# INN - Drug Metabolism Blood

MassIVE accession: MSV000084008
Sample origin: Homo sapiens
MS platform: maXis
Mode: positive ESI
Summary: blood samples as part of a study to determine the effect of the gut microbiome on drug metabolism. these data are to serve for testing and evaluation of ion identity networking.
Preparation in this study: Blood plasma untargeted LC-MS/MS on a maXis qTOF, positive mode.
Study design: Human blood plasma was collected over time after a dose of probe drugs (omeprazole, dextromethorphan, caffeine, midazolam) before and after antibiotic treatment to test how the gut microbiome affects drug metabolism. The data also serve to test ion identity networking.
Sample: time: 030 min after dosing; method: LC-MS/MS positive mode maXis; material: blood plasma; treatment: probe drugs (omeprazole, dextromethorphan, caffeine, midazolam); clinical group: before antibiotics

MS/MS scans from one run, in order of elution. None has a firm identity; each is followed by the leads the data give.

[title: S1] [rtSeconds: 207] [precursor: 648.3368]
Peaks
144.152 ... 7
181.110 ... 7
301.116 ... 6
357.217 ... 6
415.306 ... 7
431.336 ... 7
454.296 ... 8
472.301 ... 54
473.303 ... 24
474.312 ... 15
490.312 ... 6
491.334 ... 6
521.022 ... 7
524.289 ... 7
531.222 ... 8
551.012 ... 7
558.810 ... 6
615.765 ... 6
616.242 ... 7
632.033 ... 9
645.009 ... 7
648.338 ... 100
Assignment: Precursor loses C6H8O6 to 472.301. Likely formula C32H51NO11 ([M+Na]+, ion C32H51NNaO11+).
Structure candidates for C32H51NO11 [M+Na]+, most likely first: CC(CCC(=O)NCC(=O)O)C1CCC2C3CCC4CC(OC5OC(C(=O)O)C(O)C(O)C5O)CCC4(C)C3CC(O)C12C (in silico): 0.09 | Glycochenodeoxycholic acid 3-glucuronide, CC(CCC(=O)NCC(=O)O)C1CCC2C3C(O)CC4CC(OC5OC(C(=O)O)C(O)C(O)C5O)CCC4(C)C3CCC12C: 0.06 | something else: 0.85

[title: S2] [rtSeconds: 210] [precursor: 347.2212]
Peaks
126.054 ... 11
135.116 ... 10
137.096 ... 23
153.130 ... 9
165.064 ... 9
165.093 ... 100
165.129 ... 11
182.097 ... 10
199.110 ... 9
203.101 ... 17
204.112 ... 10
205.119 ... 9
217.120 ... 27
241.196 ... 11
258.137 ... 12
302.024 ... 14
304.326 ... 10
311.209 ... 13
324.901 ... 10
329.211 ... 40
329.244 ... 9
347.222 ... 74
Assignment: Precursor loses H2O to 329.211. Assigned ions: 329.211 C21H29O3+, 241.196 C18H25+, 217.120 C14H17O2+, 165.129 C11H17O+, 137.096 C9H13O+, 135.116 C10H15+. Likely formula C21H30O4 ([M+H]+, ion C21H31O4+).

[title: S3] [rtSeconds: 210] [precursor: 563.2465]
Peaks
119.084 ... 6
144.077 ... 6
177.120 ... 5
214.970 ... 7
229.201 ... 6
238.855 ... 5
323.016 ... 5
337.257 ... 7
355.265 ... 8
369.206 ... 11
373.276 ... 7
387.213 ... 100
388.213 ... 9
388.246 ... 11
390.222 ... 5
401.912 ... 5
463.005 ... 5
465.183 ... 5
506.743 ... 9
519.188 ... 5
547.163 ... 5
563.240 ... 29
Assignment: Precursor loses C6H8O6 to 387.213. Tentative composition C27H40NaO11+. A better scan would help confirm this.

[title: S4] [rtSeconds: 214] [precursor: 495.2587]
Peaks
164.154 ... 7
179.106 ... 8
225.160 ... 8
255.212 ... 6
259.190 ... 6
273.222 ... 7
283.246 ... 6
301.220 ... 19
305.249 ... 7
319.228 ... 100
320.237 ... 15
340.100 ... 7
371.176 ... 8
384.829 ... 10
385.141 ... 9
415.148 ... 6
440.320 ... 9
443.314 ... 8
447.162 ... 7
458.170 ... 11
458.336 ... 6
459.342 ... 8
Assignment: Precursor loses C6H8O6 to 319.228. Peaks explained: 319.228 C20H31O3+, 301.220 C20H29O2+, 179.106 C11H15O2+. Tentative composition C26H39O9+.

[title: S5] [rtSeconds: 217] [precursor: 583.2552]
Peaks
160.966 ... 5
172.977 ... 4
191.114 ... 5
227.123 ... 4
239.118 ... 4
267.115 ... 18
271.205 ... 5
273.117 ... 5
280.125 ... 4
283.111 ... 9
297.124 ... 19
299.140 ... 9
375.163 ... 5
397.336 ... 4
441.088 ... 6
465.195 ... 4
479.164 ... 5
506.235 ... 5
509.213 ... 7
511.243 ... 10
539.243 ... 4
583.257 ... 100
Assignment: Peaks explained: 441.088 C23H13N4O6+, 273.117 C10H17N4O5+, 191.114 C6H15N4O3+. Tentative composition C33H35N4O6+.
Structure candidates for C33H34N4O6 [M+H]+, most likely first: C=CC1=C(C)C(=O)NC1=Cc1[nH]c(Cc2[nH]c3c(c2CCC(=O)O)C(C)C2=C(C=C)C(=O)NC2=C3)c(CCC(=O)O)c1C: 0.10 | something else: 0.90

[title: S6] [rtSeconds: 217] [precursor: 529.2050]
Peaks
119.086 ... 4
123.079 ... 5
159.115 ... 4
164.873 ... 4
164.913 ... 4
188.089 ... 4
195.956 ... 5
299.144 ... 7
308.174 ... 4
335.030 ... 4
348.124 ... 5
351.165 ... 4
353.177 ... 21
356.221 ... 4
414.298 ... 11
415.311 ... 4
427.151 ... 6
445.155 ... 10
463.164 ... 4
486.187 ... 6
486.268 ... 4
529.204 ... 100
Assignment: Tentative composition C26H34NaO10+. A better scan would help confirm this.

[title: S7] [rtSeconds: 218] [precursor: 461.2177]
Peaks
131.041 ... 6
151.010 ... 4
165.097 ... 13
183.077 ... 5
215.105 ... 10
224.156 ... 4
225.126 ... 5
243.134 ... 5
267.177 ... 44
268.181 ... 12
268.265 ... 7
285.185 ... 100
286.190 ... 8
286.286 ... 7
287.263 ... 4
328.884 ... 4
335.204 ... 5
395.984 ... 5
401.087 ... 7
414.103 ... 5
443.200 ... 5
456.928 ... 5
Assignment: Precursor loses C6H8O6 to 285.185. Assigned ions: 285.185 C19H25O2+, 267.177 C19H23O+, 225.126 C16H17O+, 215.105 C14H15O2+. Tentative composition C25H33O8+.

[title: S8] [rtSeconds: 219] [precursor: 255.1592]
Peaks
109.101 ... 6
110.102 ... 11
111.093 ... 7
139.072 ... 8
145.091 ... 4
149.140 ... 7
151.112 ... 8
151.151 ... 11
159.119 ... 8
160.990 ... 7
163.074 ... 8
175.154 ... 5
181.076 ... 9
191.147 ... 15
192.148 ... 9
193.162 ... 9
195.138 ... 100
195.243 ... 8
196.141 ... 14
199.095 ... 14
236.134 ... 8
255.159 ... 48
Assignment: Precursor loses C4H8 to 199.095, C2H4O2 to 195.138. Tentative composition C12H24NaO4+. A better scan would help confirm this.

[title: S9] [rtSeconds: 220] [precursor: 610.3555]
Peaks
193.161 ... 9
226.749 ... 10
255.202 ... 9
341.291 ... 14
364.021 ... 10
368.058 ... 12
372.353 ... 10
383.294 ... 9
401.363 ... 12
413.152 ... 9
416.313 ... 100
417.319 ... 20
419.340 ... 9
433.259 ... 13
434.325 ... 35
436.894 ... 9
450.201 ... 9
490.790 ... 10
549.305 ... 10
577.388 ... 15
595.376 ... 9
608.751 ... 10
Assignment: Precursor loses C6H8O6 to 434.325. Likely formula C32H51NO10 ([M+H]+, ion C32H52NO10+). A better scan would help confirm this.
Structure candidates for C32H51NO10 [M+H]+, most likely first: CC(CCC(=O)NCC(=O)O)C1CCC2C3CCC4CC(OC5OC(C(=O)O)C(O)C(O)C5O)CCC4(C)C3CCC12C: 0.35 | something else: 0.65

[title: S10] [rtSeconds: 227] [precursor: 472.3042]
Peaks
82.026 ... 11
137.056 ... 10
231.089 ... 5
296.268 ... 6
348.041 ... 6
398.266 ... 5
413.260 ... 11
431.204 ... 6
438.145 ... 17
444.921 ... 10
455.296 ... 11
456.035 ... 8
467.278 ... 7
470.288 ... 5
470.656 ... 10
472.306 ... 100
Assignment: Ion formula C26H43NNaO5+; adduct and structure open. Another ion of the same compound would help confirm this.

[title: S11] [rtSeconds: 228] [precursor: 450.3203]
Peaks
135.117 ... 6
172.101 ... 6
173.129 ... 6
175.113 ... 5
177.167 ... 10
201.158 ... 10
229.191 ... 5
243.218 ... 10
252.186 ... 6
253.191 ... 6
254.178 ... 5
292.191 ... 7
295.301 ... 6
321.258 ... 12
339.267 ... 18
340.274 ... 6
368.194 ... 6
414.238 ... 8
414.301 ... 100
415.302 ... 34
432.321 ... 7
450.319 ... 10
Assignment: Precursor loses 2 H2O to 414.301. Assigned ions: 414.301 C26H40NO3+, 339.267 C24H35O+, 321.258 C24H33+, 295.301 C20H39O+, 292.191 C17H26NO3+, 135.117 C10H15+. Likely glycodeoxycholic acid, CC(CCC(=O)NCC(=O)O)C1CCC2C3CCC4CC(O)CCC4(C)C3CC(O)C12C or a close isomer (C26H43NO5, [M+H]+).
Structure candidates for C26H43NO5 [M+H]+, most likely first: glycodeoxycholic acid, CC(CCC(=O)NCC(=O)O)C1CCC2C3CCC4CC(O)CCC4(C)C3CC(O)C12C: 0.36 | Glycohyodeoxycholic acid, CC(CCC(=O)NCC(=O)O)C1CCC2C3CC(O)C4CC(O)CCC4(C)C3CCC12C: 0.06 | CC(CCC(=O)NCC(=O)O)C1CCC2C3C(O)CC4C(O)CCCC4(C)C3CCC12C: 0.04 | something else: 0.54

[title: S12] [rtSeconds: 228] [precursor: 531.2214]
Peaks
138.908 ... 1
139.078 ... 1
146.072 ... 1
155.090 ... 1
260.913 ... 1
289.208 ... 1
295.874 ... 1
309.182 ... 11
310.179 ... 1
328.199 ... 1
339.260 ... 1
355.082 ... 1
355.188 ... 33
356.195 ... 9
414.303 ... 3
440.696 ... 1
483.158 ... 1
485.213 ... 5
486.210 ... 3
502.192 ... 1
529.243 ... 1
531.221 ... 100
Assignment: Precursor loses CH2O2 to 485.213, C6H8O6 to 355.188. Likely formula C26H36O10 ([M+Na]+, ion C26H36NaO10+).

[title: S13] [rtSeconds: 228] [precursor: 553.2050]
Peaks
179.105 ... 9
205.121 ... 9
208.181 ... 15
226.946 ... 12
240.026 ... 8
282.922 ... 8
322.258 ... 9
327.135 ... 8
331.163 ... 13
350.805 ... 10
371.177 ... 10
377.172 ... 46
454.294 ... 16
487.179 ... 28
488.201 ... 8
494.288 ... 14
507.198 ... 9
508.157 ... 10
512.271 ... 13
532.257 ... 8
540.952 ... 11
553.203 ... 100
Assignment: Precursor loses CH2O2 to 507.198, C6H8O6 to 377.172.

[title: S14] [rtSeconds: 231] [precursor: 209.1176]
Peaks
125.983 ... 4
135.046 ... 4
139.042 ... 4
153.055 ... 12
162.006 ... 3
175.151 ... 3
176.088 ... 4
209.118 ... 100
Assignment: Precursor loses C4H8 to 153.055. Ion formula C12H17O3+; adduct and structure open. A better scan would help confirm this.

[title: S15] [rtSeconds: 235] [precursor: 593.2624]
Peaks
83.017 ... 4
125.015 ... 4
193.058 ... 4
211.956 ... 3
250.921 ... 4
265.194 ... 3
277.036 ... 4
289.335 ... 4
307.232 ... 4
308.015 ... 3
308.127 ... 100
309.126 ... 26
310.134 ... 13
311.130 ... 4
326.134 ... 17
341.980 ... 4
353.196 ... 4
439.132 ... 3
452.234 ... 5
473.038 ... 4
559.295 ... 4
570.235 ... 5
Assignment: Ion formula C34H38N2NaO6+; adduct and structure open. A better scan would help confirm this.

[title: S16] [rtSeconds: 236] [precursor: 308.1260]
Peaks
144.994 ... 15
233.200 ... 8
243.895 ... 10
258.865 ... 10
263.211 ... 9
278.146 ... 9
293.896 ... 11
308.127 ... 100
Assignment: Ion formula C17H19NNaO3+; adduct and structure open. Another ion of the same compound would help confirm this.

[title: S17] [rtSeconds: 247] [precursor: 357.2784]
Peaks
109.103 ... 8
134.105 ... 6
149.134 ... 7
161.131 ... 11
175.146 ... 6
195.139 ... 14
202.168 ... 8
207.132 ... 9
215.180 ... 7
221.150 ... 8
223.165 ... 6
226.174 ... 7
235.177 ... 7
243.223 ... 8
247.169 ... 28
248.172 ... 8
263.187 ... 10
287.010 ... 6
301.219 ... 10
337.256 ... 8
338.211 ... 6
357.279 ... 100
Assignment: Assigned ions: 247.169 C16H23O2+, 195.139 C12H19O2+. Tentative composition C24H37O2+.

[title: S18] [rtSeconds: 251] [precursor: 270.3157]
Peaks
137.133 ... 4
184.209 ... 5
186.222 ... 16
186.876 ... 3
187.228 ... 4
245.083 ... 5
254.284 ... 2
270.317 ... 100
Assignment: Ion formula C18H40N+; adduct and structure open. A better scan would help confirm this.

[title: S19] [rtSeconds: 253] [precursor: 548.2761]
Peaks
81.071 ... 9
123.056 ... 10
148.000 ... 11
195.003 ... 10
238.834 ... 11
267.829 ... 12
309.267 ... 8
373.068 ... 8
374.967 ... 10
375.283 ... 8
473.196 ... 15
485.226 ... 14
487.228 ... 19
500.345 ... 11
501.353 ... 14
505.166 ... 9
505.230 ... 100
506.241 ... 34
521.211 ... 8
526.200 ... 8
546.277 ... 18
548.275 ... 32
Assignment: Tentatively the lipid LPE 22:6 (C27H44NO7P, [M+Na]+). Another ion of the same compound would help confirm this.

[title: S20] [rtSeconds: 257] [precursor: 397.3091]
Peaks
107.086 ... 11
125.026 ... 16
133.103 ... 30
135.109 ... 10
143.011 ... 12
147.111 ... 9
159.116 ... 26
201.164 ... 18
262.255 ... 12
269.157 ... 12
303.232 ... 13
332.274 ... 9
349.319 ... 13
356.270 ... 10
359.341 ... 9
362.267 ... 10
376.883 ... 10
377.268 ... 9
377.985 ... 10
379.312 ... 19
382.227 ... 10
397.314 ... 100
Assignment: Tentative composition C27H41O2+. A better scan would help confirm this.

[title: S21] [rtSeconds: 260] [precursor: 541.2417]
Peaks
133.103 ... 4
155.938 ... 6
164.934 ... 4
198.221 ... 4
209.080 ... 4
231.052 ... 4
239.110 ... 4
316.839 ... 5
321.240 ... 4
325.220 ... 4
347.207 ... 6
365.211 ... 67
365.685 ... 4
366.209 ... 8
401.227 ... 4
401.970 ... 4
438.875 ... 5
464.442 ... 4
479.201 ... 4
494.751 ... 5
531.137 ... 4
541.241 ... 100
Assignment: Precursor loses C6H8O6 to 365.211. Peaks explained: 239.110 C9H19O7+, 231.052 C9H11O7+, 133.103 C10H13+. Tentative composition C28H38NaO9+.

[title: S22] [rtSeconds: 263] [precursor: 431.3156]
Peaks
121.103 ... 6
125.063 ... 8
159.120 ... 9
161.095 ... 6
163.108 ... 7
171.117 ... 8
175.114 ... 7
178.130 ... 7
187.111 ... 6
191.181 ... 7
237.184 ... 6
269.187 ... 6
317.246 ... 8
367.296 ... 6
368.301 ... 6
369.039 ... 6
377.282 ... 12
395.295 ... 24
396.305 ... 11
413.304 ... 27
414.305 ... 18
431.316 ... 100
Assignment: Precursor loses H2O to 413.304, 2 H2O to 395.295, 3 H2O to 377.282, CH2O2 + H2O to 367.296. Main product ions: 413.304 C27H41O3+, 395.295 C27H39O2+. Ion formula C27H43O4+; adduct and structure open.
